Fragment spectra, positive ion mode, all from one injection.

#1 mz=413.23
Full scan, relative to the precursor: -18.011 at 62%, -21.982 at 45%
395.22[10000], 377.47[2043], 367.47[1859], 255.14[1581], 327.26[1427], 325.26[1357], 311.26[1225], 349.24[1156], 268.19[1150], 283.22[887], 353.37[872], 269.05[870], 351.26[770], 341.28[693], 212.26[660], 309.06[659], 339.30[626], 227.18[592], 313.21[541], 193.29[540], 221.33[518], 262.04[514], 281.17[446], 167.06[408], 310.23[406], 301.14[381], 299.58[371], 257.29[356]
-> Best ion formula, uncertain: C25H33O5+. This spectrum alone may not be enough to confirm it. Eluted at 68.8 min. Energy setting: 35.

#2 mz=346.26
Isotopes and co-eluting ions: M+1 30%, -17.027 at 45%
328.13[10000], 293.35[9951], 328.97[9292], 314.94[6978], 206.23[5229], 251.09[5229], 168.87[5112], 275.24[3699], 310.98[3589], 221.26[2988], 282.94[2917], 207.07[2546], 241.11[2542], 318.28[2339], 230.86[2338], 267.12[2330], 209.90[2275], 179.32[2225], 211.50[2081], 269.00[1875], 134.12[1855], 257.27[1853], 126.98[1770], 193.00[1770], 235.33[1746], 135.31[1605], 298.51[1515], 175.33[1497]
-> Best ion formula, uncertain: C18H36NO5+. This spectrum alone may not be enough to confirm it. Eluted at 68.9 min. Energy setting: 35.

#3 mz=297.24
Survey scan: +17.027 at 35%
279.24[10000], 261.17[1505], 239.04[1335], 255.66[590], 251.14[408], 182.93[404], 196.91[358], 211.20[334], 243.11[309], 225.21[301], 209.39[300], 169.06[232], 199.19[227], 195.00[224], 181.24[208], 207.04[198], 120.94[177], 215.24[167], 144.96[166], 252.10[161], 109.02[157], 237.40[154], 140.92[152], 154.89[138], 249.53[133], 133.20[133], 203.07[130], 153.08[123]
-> Best ion formula, uncertain: C18H33O3+. This spectrum alone may not be enough to confirm it. Eluted at 69.0 min. Energy setting: 35.

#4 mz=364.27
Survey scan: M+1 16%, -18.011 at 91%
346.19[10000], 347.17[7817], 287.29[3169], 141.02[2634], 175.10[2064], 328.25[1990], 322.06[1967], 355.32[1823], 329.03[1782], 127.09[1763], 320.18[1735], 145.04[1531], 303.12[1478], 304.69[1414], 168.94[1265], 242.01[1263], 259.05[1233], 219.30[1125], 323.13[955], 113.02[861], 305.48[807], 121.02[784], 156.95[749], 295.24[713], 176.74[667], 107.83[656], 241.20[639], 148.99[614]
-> Best ion formula, uncertain: C18H38NO6+. This spectrum alone may not be enough to confirm it. Eluted at 69.1 min. Energy setting: 35.

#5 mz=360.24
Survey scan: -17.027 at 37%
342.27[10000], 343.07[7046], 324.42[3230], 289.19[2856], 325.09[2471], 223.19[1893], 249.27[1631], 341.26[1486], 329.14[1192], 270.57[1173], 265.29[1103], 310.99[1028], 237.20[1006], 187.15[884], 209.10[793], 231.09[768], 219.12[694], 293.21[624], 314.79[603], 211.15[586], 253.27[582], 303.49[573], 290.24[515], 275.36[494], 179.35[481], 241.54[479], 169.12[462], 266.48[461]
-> Best ion formula, uncertain: C18H34NO6+. This spectrum alone may not be enough to confirm it. Eluted at 69.2 min. Energy setting: 35.

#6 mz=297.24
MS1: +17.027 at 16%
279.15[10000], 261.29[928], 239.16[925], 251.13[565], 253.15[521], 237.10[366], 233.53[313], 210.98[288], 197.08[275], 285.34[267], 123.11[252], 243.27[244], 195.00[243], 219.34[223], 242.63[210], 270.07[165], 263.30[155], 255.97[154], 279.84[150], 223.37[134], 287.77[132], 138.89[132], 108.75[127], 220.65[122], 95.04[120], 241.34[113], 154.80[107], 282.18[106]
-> Best ion formula, uncertain: C18H33O3+. This spectrum alone may not be enough to confirm it. Eluted at 69.2 min. Energy setting: 35.

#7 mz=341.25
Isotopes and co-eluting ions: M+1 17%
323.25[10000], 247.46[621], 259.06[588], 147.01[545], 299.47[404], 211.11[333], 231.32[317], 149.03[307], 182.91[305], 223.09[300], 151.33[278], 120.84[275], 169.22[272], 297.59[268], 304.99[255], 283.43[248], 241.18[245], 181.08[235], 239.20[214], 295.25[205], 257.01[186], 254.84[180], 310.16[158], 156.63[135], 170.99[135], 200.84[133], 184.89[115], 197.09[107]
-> Best ion formula, uncertain: C23H33O2+. This spectrum alone may not be enough to confirm it. Eluted at 69.3 min. Energy setting: 35.

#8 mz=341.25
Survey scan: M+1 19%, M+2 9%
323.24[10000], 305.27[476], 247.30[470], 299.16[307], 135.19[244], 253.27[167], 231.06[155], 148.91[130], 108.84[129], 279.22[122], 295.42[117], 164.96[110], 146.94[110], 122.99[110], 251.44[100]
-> Best ion formula, uncertain: C23H33O2+. This spectrum alone may not be enough to confirm it. Estimated probability 0.74. Eluted at 69.3 min. Energy setting: 35.

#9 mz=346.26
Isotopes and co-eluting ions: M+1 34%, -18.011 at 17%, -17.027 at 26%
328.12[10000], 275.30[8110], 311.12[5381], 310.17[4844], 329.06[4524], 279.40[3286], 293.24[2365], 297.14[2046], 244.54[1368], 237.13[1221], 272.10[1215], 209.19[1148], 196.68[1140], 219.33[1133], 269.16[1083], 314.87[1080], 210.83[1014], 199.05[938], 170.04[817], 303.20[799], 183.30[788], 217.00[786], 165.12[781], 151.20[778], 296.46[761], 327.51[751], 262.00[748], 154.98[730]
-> Best ion formula, uncertain: C18H36NO5+. This spectrum alone may not be enough to confirm it. Eluted at 69.4 min. Energy setting: 35.

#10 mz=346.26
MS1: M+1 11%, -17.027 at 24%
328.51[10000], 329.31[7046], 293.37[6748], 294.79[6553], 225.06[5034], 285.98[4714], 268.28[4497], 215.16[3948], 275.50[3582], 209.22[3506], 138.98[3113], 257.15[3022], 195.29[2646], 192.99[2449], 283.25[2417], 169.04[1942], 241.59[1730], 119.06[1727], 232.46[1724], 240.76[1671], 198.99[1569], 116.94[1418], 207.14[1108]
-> Best ion formula, uncertain: C18H36NO5+. This spectrum alone may not be enough to confirm it. Eluted at 69.4 min. Energy setting: 35.

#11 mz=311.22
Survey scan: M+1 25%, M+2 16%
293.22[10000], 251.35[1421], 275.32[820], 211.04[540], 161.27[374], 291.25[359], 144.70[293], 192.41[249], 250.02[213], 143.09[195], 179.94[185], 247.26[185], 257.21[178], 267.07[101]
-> Best ion formula, uncertain: C18H31O4+. This spectrum alone may not be enough to confirm it. Eluted at 69.4 min. Energy setting: 35.

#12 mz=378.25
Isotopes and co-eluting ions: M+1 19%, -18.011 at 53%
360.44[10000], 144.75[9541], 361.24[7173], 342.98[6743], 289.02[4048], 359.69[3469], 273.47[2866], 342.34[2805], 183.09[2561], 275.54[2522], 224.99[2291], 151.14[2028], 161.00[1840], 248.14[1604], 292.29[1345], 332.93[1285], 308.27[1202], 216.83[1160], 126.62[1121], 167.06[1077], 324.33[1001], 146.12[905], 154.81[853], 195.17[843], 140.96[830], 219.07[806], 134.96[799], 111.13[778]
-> Best ion formula, uncertain: C18H36NO7+. This spectrum alone may not be enough to confirm it. Eluted at 69.4 min. Energy setting: 35.

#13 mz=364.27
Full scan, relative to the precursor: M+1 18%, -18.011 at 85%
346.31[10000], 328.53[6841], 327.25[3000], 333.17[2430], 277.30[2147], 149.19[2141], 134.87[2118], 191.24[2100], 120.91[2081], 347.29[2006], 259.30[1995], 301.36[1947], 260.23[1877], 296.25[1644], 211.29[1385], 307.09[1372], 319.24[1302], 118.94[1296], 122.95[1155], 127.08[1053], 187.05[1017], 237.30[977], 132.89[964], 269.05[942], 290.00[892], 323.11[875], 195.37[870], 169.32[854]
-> Best ion formula, uncertain: C18H38NO6+. This spectrum alone may not be enough to confirm it. Eluted at 69.5 min. Energy setting: 35.

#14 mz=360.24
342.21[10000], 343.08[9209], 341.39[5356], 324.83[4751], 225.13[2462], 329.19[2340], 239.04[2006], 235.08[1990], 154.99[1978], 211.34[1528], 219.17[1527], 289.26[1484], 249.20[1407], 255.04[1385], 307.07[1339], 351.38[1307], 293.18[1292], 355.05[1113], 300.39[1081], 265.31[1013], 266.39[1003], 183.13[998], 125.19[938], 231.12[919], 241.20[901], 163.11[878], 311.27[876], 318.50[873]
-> Best ion formula, uncertain: C18H34NO6+. This spectrum alone may not be enough to confirm it. The spectrum may be mixed. Eluted at 69.6 min. Energy setting: 35.

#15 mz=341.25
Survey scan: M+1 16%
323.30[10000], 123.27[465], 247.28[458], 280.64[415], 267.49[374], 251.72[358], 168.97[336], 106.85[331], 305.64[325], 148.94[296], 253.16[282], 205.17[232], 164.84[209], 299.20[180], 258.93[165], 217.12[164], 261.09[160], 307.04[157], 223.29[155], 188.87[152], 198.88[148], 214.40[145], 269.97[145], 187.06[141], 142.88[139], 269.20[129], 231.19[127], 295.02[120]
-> Best ion formula, uncertain: C23H33O2+. This spectrum alone may not be enough to confirm it. Eluted at 69.7 min. Energy setting: 35.

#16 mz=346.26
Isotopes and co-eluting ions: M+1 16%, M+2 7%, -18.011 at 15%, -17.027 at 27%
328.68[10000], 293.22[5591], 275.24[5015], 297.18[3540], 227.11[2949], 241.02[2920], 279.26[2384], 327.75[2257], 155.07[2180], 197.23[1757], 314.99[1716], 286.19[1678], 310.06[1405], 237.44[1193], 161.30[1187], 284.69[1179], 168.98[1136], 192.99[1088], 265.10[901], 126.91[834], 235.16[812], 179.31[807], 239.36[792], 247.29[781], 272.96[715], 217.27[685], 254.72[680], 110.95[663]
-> Best ion formula, uncertain: C18H36NO5+. This spectrum alone may not be enough to confirm it. Eluted at 69.8 min. Energy setting: 35.

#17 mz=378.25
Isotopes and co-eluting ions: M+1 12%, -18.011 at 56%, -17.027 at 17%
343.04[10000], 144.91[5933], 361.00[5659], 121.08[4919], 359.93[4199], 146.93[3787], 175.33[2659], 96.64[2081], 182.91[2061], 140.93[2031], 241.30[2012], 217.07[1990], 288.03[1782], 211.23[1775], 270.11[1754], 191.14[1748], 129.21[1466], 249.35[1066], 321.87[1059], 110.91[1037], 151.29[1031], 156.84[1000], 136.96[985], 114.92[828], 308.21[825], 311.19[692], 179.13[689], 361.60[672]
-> Best ion formula, uncertain: C18H36NO7+. This spectrum alone may not be enough to confirm it. Eluted at 69.8 min. Energy setting: 35.

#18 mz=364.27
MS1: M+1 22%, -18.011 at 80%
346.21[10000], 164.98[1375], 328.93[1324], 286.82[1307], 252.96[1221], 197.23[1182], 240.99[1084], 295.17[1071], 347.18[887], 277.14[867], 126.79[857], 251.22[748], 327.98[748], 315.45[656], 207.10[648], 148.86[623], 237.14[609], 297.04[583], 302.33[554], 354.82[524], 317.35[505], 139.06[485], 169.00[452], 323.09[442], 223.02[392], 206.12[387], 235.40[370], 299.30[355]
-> Best ion formula, uncertain: C18H38NO6+. This spectrum alone may not be enough to confirm it. Eluted at 70.0 min. Energy setting: 35.

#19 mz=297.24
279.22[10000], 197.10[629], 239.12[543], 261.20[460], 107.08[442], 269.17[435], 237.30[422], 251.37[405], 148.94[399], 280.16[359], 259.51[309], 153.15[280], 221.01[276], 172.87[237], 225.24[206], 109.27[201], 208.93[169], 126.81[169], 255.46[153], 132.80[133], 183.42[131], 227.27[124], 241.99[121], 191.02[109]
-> Best ion formula, uncertain: C18H33O3+. This spectrum alone may not be enough to confirm it. Eluted at 70.1 min. Energy setting: 35.

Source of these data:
Mass spectrometer: LTQ-FT (Thermo Fisher Scientific)
Sample metadata: a blank or control run
Title: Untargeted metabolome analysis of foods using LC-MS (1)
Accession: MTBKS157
